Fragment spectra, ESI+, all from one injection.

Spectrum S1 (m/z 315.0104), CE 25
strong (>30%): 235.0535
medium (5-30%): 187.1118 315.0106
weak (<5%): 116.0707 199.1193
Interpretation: Tentative formulas, best first: C11H11N2O5S2+ (score 0.34, explains 58%). Neutral losses: SO3 to 235.0535.

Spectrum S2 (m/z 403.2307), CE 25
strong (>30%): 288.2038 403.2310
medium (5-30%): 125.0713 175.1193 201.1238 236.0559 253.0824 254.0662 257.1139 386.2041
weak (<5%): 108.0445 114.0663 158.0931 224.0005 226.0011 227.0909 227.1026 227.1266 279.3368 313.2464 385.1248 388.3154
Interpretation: Tentative formulas, best first: C16H31N6O6+ (score 0.51, explains 67%). If right, neutral C16H30N6O6, [M+H]+. Assuming C16H31N6O6+: peaks explained: 386.2041 C16H28N5O6+, 288.2038 C12H26N5O3+, 257.1139 C11H17N2O5+, 201.1238 C9H17N2O3+, 175.1193 C6H15N4O2+, 125.0713 C6H9N2O+.

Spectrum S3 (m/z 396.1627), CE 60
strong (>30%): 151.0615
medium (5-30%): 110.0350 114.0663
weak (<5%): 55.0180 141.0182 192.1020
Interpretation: Tentative formulas, best first: C15H22N7O6+ (score 0.11, explains 100%). Small ions: 151.0615 C6H7N4O+, 114.0663 C4H8N3O+, 110.0350 C4H4N3O+.

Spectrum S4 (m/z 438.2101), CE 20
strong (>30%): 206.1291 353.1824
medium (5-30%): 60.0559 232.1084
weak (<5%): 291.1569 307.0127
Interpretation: No confident match or formula.

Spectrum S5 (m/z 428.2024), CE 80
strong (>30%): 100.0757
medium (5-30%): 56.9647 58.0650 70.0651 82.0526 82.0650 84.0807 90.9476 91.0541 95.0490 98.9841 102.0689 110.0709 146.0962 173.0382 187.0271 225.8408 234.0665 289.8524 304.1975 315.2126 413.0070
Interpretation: Small ions: 146.0962 C10H12N+, 100.0757 C5H10NO+, 95.0490 C6H7O+, 91.0541 C7H7+, 84.0807 C5H10N+, 82.0650 C5H8N+, 70.0651 C4H8N+, 58.0650 C3H8N+. Commonly read as 84.0807 (lysine or pipecolate immonium), though other structures fit.

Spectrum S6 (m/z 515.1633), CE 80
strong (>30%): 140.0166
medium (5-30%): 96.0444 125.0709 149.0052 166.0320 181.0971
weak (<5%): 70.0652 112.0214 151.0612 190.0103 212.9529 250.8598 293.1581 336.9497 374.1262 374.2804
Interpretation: Tentative formulas, best first: C21H31N4O7S2+ (score 0.15, explains 80%). Small ions: 125.0709 C6H9N2O+, 96.0444 C5H6NO+.

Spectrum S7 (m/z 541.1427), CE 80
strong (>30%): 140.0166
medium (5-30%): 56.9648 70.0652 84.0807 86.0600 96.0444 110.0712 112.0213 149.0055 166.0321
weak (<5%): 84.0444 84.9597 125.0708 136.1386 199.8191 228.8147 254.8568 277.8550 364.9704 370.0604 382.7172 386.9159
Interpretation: C22H29N4O8S2+; most likely C11H14N2O4S as [2M+H]+. No structure assigned. Another ion of the same compound would help confirm this.
Peaks:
- 166.0321 C8H8NOS+
- 149.0055 C8H5OS+
- 140.0166 C6H6NOS+
- 112.0213 C5H6NS+
- 110.0712 C5H8N3+
- 96.0444 C5H6NO+
- 86.0600 C4H8NO+
- 84.0807 C5H10N+
- 84.0444 C4H6NO+
- 70.0652 C4H8N+

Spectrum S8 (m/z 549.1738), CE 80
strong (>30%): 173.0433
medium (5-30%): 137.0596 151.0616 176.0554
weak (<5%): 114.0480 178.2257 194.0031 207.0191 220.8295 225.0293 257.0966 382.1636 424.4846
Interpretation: Tentative formulas, best first: C26H25N6O8+ (score 0.11, explains 77%). Small ions: 151.0616 C6H7N4O+.

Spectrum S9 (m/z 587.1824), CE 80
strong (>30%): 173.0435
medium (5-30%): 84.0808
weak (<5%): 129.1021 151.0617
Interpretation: Ion formula probably C22H28N8NaO10+. Another ion of the same compound would help confirm this.
Peaks:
- 173.0435 C6H6N4NaO+
- 84.0808 C5H10N+

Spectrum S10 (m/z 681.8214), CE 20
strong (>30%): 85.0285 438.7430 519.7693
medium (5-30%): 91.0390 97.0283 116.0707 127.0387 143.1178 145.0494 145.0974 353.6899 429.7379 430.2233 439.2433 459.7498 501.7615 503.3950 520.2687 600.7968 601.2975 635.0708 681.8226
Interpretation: Neutral losses: C6H10O5 to 519.7693. Small ions: 145.0974 C6H13N2O2+, 143.1178 C7H15N2O+, 127.0387 C6H7O3+, 116.0707 C5H10NO2+, 97.0283 C5H5O2+, 91.0390 C3H7O3+, 85.0285 C4H5O2+.

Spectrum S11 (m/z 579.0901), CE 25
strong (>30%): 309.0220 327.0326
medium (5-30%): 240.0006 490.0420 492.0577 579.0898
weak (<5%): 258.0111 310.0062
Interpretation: Tentative formulas, best first: C28H23N2O8S2+ (score 0.22, explains 100%).

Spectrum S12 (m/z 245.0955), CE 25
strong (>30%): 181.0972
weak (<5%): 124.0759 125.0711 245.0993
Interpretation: C10H17N2O3S+; most likely C10H16N2O3S as [M+H]+. No structure assigned. Likely class: Carboxylic acids and derivatives.
Peaks:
- 181.0972 C9H13N2O2+ (CH4OS lost)
- 125.0711 C6H9N2O+
- 124.0759 C7H10NO+

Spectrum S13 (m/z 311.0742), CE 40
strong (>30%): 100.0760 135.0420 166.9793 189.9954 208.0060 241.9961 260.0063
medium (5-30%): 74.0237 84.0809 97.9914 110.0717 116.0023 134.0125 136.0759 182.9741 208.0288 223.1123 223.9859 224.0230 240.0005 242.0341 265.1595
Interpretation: Neutral losses: C6H8O6 to 135.0420. Small ions: 136.0759 C8H10NO+, 110.0717 C5H8N3+, 100.0760 C5H10NO+, 84.0809 C5H10N+, 74.0237 C2H4NO2+. Commonly read as 110.0717 (histidine immonium), though other structures fit.

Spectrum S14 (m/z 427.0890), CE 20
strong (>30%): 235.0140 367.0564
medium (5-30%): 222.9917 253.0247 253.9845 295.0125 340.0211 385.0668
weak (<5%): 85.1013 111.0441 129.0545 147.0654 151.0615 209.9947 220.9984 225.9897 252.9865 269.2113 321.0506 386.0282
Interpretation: Tentative formulas, best first: C19H15N4O8+ (score 0.44, explains 87%).

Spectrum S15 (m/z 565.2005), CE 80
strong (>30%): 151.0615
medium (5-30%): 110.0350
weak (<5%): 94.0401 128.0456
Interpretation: Ion formula probably C22H29N8O10+. A better scan would help confirm this.
Structure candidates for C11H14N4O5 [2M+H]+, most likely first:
- 0.26 6-O-methylinosine, COc1ncnc2c1ncn2C1OC(CO)C(O)C1O
- 0.10 1-Methylinosine, Cn1cnc2c(ncn2C2OC(CO)C(O)C2O)c1=O
- 0.03 dehydrocoformycin, O=C1CNC=Nc2c1ncn2C1OC(CO)C(O)C1O
- 0.61 something else
Peaks:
- 151.0615 C6H7N4O+
- 110.0350 C4H4N3O+
- 94.0401 C4H4N3+

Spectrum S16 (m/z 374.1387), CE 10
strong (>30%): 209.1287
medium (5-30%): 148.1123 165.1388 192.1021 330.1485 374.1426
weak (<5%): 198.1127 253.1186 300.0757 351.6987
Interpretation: Tentative formulas, best first: C15H24N3O6S+ (score 0.71, explains 86%). If right, neutral C15H23N3O6S, [M+H]+. Assuming C15H24N3O6S+: fragments: 330.1485 C14H24N3O4S+, 209.1287 C11H17N2O2+, 192.1021 C11H14NO2+, 165.1388 C10H17N2+, 148.1123 C10H14N+.

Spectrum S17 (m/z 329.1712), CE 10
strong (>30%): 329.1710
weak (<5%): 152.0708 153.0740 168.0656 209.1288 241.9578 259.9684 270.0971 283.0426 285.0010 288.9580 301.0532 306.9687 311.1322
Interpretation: Neutral losses: C3H9N to 270.0971. Small ions: 168.0656 C8H10NO3+, 152.0708 C8H10NO2+.

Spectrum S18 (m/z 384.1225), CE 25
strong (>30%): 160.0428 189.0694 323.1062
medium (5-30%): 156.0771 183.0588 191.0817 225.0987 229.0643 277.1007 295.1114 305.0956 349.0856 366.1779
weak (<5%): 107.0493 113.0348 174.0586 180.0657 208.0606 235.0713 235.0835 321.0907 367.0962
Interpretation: Tentatively amoxicilloic acid, CC1(C)SC(C(NC(=O)C(N)c2ccc(O)cc2)C(=O)O)NC1C(=O)O or a related isomer (C16H21N3O6S, [M+H]+). Likely class: Carboxylic acids and derivatives.
Structure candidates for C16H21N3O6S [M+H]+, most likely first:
- 0.52 amoxicilloic acid, CC1(C)SC(C(NC(=O)C(N)c2ccc(O)cc2)C(=O)O)NC1C(=O)O
- 0.05 CC(C)(S)C(N=CC(NC(=O)C(N)c1ccc(O)cc1)C(=O)O)C(=O)O
- 0.43 something else
Peaks:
- 367.0962 C16H19N2O6S+ (NH3 lost)
- 349.0856 C16H17N2O5S+ (H2O + NH3 lost)
- 323.1062 C15H19N2O4S+ (CH3NO2 lost)
- 321.0907 C15H17N2O4S+ (CH5NO2 lost)
- 305.0956 C15H17N2O3S+ (CH5NO3 lost)
- 295.1114 C14H19N2O3S+ (C2H3NO3 lost)
- 277.1007 C14H17N2O2S+
- 235.0713 C11H11N2O4+
- 229.0643 C9H13N2O3S+
- 191.0817 C10H11N2O2+
- 183.0588 C8H11N2OS+
- 160.0428 C6H10NO2S+
- 156.0771 C6H10N3O2+
- 107.0493 C7H7O+

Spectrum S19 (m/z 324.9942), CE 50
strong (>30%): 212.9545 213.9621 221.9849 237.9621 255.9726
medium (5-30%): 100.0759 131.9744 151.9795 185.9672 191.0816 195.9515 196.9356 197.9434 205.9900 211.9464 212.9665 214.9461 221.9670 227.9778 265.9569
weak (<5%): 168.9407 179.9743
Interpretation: Likely inorganic or metal-containing ion.

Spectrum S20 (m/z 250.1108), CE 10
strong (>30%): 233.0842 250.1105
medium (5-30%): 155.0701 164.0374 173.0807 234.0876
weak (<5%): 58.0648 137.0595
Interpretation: Ion formula probably C10H20NO4S+.
Peaks:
- 250.1105 precursor
- 233.0842 C10H17O4S+ (NH3 lost)
- 173.0807 C8H13O4+ (C2H7NS lost)
- 164.0374 C5H10NO3S+ (C5H10O lost)
- 155.0701 C8H11O3+ (C2H9NOS lost)

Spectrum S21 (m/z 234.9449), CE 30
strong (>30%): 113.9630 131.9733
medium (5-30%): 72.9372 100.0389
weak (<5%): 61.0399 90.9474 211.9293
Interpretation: Likely inorganic or metal-containing ion.

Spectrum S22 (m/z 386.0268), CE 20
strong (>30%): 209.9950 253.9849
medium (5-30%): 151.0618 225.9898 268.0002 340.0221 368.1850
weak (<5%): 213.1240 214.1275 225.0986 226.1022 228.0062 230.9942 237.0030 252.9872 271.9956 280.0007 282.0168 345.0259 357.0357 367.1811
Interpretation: Tentative formulas, best first: C10H14KN5O7P+ (score 0.14, explains 78%). Neutral losses: C5H8O4 to 253.9849, C6H8O6 to 209.9950. Small ions: 151.0618 C6H7N4O+.

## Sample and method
Source given for the study: Homo sapiens
Data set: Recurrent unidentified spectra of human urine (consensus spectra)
